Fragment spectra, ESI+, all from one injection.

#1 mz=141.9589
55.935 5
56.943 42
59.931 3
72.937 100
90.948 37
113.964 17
Reads as inorganic or metal-containing ion. Confidence 0.80. Observed at 19.3 min.

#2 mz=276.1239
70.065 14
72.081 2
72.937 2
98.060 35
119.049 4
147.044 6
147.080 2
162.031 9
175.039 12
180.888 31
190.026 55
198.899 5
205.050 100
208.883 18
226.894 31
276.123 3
Tentatively COc1cc2c(cc1C=CC(=O)N1CCCC1)OCO2 or a related isomer (C15H17NO4, [M+H]+). Confidence 0.50. Observed at 19.0 min.
Peak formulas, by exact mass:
- 276.123: precursor
- 205.050: C11H9O4+ loss of C4H9N
- 190.026: C10H6O4+•
- 175.039: C10H7O3+
- 147.044: C9H7O2+
- 98.060: C5H8NO+
- 70.065: C4H8N+
Ranked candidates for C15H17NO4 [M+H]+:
- COc1cc2c(cc1C=CC(=O)N1CCCC1)OCO2: 20%
- COc1cc(C=CC(=O)N2CCCC2)cc2c1OCO2: 5%
- other: 75%

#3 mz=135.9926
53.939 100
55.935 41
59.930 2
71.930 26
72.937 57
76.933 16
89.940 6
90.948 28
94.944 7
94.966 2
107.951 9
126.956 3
Reads as inorganic or metal-containing ion. Confidence 0.65. Observed at 19.1 min.

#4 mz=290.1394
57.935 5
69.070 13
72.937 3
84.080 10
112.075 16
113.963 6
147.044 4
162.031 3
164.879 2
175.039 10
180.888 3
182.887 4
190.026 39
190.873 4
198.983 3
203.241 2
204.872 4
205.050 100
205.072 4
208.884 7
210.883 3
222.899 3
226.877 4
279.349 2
Tentatively COc1cc2c(cc1C=CC(=O)N1CCCCC1)OCO2 or a related isomer (C16H19NO4, [M+H]+). Confidence 0.52. Observed at 18.8 min.
Peak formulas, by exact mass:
- 205.050: C11H9O4+ loss of C5H11N
- 190.026: C10H6O4+•
- 175.039: C10H7O3+
- 112.075: C6H10NO+
- 84.080: C5H10N+
- 69.070: C5H9+
Ranked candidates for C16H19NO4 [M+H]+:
- COc1cc2c(cc1C=CC(=O)N1CCCCC1)OCO2: 39%
- COc1cc(C=CC(=O)N2CCCCC2)cc2c1OCO2: 4%
- other: 57%

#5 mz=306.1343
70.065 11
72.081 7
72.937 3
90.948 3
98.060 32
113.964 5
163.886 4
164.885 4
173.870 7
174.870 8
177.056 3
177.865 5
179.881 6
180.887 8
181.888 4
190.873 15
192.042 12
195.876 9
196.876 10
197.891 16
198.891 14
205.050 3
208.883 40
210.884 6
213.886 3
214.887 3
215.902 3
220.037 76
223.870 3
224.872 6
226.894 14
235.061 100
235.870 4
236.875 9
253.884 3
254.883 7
Tentatively COc1c(C=CC(=O)N2CCCC2)cc2c(c1OC)OCO2 or a related isomer (C16H19NO5, [M+H]+). Confidence 0.50. Observed at 18.7 min.
Peak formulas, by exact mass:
- 235.061: C12H11O5+ loss of C4H9N
- 220.037: C11H8O5+•
- 192.042: C10H8O4+•
- 98.060: C5H8NO+
- 72.081: C4H10N+
- 70.065: C4H8N+
Ranked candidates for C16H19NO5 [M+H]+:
- COc1c(C=CC(=O)N2CCCC2)cc2c(c1OC)OCO2: 15%
- COc1cc(C=CC(=O)N2CCCC2)c(OC)c2c1OCO2: 8%
- COc1c(C(=O)C=CN(C)C)c(OC)c2ccoc2c1OC: 5%
- other: 72%

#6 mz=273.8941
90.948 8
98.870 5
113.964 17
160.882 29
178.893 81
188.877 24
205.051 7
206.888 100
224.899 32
Reads as inorganic or metal-containing ion. Confidence 0.80. Observed at 18.8 min.

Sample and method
Organism or sample type: Piper
Acquired on: Orbitrap ID-X
Preparation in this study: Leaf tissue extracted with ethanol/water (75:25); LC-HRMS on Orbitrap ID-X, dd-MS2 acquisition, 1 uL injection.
Run details: material: leaf; extract: ethanol/water 75:25; method: LC-HRMS Orbitrap ID-X, dd-MS2, 1 uL injection
Project: Piper Plants LC-HRMS Screening
Tags: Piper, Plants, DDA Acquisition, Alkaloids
